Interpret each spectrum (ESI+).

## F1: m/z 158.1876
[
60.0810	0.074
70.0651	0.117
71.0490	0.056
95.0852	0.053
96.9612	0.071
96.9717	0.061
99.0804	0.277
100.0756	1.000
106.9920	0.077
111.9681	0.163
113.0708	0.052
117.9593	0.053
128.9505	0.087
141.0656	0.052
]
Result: No formula scored well. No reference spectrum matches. Observed at 71 s.

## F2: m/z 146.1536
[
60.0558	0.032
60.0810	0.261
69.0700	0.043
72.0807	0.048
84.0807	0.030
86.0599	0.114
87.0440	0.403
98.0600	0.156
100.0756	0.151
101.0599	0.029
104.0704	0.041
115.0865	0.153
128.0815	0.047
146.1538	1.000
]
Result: Tentative composition C8H20NO+. Observed at 71 s.

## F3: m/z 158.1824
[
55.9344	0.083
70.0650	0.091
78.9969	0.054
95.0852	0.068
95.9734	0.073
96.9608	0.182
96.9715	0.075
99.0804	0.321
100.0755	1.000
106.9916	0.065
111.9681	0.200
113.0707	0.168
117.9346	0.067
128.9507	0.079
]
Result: No formula scored well. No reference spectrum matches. Observed at 72 s.

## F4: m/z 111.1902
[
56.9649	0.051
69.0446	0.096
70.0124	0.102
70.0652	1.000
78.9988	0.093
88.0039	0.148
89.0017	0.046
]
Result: No formula scored well. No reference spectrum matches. Observed at 72 s.

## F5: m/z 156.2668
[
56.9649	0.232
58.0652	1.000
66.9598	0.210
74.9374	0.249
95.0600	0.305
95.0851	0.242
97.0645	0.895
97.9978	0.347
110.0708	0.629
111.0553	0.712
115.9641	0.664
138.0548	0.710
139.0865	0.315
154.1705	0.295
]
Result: No formula scored well. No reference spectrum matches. Observed at 72 s.

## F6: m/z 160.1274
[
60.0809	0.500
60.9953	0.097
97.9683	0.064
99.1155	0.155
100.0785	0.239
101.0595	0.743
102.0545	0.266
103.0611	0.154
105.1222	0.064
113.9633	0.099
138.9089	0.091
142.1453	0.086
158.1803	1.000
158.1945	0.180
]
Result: No formula scored well. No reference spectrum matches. Observed at 72 s.

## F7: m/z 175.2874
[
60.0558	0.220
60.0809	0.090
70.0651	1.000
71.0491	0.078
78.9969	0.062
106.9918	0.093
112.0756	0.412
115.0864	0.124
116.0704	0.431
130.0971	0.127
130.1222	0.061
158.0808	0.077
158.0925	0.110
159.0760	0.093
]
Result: No formula scored well. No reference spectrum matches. Observed at 73 s.

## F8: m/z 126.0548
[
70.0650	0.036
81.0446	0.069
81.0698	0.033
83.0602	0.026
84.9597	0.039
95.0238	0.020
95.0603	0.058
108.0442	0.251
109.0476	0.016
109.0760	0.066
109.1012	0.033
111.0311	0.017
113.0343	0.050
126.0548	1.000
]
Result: Composition C6H8NO2+; not identified further. This scan alone may not settle the call. Observed at 73 s.

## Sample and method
Listed for the study as a whole: Aspergillaceae sp., Meruliaceae sp.
Instrument: Q Exactive Plus
Run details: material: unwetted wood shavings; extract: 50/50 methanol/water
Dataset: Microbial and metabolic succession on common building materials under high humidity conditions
Keywords: metabolomics, built environment, wood
